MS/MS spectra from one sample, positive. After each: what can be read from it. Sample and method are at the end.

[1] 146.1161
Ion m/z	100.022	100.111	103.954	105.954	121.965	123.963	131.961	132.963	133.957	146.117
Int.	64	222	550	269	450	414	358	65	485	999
Reads as inorganic or metal-containing ion. Estimated probability 0.80. It comes off at 11.6 min.

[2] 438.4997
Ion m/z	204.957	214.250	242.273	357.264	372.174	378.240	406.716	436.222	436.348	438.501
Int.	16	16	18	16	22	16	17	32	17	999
Best ion formula, uncertain: C30H64N+. A better scan would help confirm this. It comes off at 11.4 min.

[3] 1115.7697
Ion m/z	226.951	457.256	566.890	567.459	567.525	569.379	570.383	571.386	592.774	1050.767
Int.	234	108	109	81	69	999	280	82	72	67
Best ion formula, uncertain: C66H108NaO12+. This ion alone may not settle the call. Some main peaks are unassigned, so the spectrum may be mixed. It comes off at 10.7 min.

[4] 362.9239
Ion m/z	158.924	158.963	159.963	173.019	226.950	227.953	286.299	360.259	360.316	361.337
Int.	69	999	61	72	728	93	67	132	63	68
Reads as inorganic or metal-containing ion. Estimated probability 0.80. It comes off at 11.0 min.

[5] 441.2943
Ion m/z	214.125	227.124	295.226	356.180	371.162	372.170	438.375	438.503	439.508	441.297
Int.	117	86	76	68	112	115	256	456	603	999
Best ion formula, uncertain: C26H42NaO4+. A better scan would help confirm this. Some main peaks are unassigned, so the spectrum may be mixed. It comes off at 11.9 min.

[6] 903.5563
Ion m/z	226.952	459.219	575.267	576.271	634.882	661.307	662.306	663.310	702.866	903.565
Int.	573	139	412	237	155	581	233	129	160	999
Ion C55H75N4O7+, likely [M+H]+ of C55H74N4O7; structure open. A better scan would help confirm this. Estimated probability 0.74. It comes off at 11.7 min.
Ranked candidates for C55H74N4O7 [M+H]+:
C=Cc1c(C)c2cc3nc(c4c5nc(cc6[nH]c(cc1[nH]2)c(C)c6CC)C(C)=C5C(=O)OC4(O)C(=O)OC)C(CCC(=O)OCC=C(C)CCCC(C)CCCC(C)CCCC(C)C)C3C, p=9%
CCC1=C(C)C2=NC1=CC1=C(C)C3=C(O)C(O)(C(=O)OC)C(=C4NC(=CC5=NC(=C2)C(C(C)=O)=C5C)C(C)C4CCC(=O)OCC=C(C)CCCC(C)CCCC(C)CCCC(C)C)C3=N1, p=3%
something else, p=88%

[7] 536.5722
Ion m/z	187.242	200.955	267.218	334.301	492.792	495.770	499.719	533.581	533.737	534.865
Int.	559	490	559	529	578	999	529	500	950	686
Best ion formula, uncertain: C36H74NO+. A better scan would help confirm this. It comes off at 12.2 min.

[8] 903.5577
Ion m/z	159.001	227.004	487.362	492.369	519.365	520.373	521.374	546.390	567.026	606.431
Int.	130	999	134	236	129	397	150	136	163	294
Ion C55H75N4O7+, likely [M+H]+ of C55H74N4O7; structure open. A better scan would help confirm this. Estimated probability 0.71. It comes off at 10.8 min.
Ranked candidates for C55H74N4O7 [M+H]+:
C=Cc1c(C)c2cc3nc(c4c5nc(cc6[nH]c(cc1[nH]2)c(C)c6CC)C(C)=C5C(=O)OC4(O)C(=O)OC)C(CCC(=O)OCC=C(C)CCCC(C)CCCC(C)CCCC(C)C)C3C, p=8%
CCC1=C(C)C2=NC1=CC1=C(C)C3=C(O)C(O)(C(=O)OC)C(=C4NC(=CC5=NC(=C2)C(C(C)=O)=C5C)C(C)C4CCC(=O)OCC=C(C)CCCC(C)CCCC(C)CCCC(C)C)C3=N1, p=3%
something else, p=89%

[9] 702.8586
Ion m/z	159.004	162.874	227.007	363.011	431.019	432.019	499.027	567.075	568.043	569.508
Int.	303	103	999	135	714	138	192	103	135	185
Reads as salt cluster ion (C10H6O16F6Na9+). A better scan would help confirm this. Estimated probability 0.77. It comes off at 10.8 min.

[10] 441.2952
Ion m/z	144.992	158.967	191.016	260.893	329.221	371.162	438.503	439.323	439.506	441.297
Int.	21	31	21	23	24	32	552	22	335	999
Best ion formula, uncertain: C26H42NaO4+. It comes off at 10.8 min.

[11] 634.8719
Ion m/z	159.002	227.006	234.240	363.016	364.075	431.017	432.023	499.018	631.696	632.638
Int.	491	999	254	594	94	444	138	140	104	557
Reads as inorganic or metal-containing ion. A better scan would help confirm this. Estimated probability 0.55. It comes off at 11.4 min.

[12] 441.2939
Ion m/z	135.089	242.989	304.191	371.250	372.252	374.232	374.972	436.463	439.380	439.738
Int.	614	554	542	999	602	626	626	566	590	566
Best ion formula, uncertain: C26H42NaO4+. A better scan would help confirm this. It comes off at 11.4 min.

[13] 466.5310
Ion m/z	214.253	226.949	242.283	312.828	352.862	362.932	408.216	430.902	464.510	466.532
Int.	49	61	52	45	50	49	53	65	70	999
Best ion formula, uncertain: C32H68N+. A better scan would help confirm this. It comes off at 11.2 min.

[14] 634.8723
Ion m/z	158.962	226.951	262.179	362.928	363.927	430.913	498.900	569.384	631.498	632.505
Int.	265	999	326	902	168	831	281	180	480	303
Reads as inorganic or metal-containing ion. A better scan would help confirm this. Estimated probability 0.56. It comes off at 10.9 min.

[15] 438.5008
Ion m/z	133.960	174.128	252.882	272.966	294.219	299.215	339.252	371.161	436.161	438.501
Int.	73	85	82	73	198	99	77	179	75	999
Best ion formula, uncertain: C30H64N+. A better scan would help confirm this. It comes off at 11.9 min.

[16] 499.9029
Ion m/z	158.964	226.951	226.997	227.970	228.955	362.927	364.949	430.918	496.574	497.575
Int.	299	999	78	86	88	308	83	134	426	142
Reads as inorganic or metal-containing ion. Estimated probability 0.80. It comes off at 11.7 min.

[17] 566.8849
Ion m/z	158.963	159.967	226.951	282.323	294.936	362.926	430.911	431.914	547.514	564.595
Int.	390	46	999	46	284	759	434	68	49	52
Reads as inorganic or metal-containing ion. Estimated probability 0.80. It comes off at 11.9 min.

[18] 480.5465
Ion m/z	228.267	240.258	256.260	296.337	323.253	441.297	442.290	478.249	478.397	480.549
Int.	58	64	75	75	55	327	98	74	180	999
Best ion formula, uncertain: C33H70N+. A better scan would help confirm this. It comes off at 11.7 min.

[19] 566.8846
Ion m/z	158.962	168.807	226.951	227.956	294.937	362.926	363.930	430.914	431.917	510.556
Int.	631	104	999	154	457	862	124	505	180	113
Reads as inorganic or metal-containing ion. Estimated probability 0.80. It comes off at 12.5 min.

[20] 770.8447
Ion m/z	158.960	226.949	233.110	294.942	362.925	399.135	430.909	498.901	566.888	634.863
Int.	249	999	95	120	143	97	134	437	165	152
Reads as salt cluster ion (C11H7O18F6Na10+). A better scan would help confirm this. Estimated probability 0.78. It comes off at 10.9 min.

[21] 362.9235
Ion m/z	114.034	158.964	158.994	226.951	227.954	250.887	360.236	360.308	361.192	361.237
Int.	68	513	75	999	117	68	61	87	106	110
Reads as inorganic or metal-containing ion. Estimated probability 0.80. It comes off at 11.5 min.

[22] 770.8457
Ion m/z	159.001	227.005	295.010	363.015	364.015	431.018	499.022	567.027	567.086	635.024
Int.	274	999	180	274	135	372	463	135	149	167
Reads as salt cluster ion (C11H7O18F6Na10+). A better scan would help confirm this. Estimated probability 0.82. It comes off at 11.4 min.

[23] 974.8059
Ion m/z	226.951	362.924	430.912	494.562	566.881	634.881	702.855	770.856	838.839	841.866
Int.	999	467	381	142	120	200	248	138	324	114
Reads as salt cluster ion (C14H14O28Na15+). A better scan would help confirm this. Estimated probability 0.63. It comes off at 11.9 min.

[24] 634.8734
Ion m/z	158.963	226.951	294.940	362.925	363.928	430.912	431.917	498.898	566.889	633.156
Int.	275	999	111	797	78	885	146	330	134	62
Reads as inorganic or metal-containing ion. Estimated probability 0.80. It comes off at 12.5 min.

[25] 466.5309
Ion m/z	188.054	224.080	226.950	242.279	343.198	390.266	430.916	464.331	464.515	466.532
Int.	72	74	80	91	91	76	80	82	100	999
Best ion formula, uncertain: C32H68N+. A better scan would help confirm this. It comes off at 11.7 min.

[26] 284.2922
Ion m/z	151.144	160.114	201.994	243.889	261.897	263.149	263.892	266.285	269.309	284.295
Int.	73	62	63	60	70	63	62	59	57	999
Best ion formula, uncertain: C18H38NO+. A better scan would help confirm this. It comes off at 10.7 min.

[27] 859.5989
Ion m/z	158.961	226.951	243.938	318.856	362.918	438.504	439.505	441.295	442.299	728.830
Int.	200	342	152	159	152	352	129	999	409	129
The ion is C52H84NaO8+. A better scan would help confirm this. Some main peaks are unassigned, so the spectrum may be mixed. It comes off at 10.8 min.

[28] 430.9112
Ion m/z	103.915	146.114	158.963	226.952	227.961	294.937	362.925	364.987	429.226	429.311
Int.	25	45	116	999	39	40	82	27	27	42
Reads as inorganic or metal-containing ion. Estimated probability 0.80. It comes off at 11.6 min.

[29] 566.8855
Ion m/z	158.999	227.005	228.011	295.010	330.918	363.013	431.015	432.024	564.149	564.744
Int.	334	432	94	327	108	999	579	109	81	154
Reads as inorganic or metal-containing ion. A better scan would help confirm this. Estimated probability 0.63. It comes off at 11.4 min.

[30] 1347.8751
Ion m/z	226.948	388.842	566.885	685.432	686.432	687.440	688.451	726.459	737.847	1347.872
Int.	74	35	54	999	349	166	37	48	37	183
Best ion formula, uncertain: C84H126NaO8P2+. This ion alone may not settle the call. Some main peaks are unassigned, so the spectrum may be mixed. It comes off at 12.4 min.

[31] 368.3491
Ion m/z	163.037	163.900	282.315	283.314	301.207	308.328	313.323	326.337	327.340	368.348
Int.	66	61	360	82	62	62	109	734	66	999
Losses from the precursor: C2H2O to 326.337. Assigned ions: 308.328 C21H42N+, 282.315 C19H40N+. Best ion formula, uncertain: C23H46NO2+. It comes off at 11.4 min.

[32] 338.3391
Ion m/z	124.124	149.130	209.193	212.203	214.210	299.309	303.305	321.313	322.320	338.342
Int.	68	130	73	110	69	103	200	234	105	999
Losses from the precursor: NH3 to 321.313. Fragments: 321.313 C22H41O+, 303.305 C22H39+. Probably FA 22:1 amide, C22H43NO, as [M+H]+. It comes off at 10.3 min.

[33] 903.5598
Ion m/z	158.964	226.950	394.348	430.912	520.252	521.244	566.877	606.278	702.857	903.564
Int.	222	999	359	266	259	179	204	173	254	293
Best ion formula, uncertain: C55H75N4O7+. A better scan would help confirm this. Some main peaks are unassigned, so the spectrum may be mixed. It comes off at 11.3 min.

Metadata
Sample origin: Cyanobacteria
Acquired on: maXis
Preparation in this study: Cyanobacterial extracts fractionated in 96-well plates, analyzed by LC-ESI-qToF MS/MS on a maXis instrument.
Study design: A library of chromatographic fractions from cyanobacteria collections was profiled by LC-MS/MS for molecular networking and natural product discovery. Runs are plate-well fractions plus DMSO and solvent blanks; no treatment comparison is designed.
Method: LC-ESI-qToF MS/MS, maXis
Study: Cyanobacteria
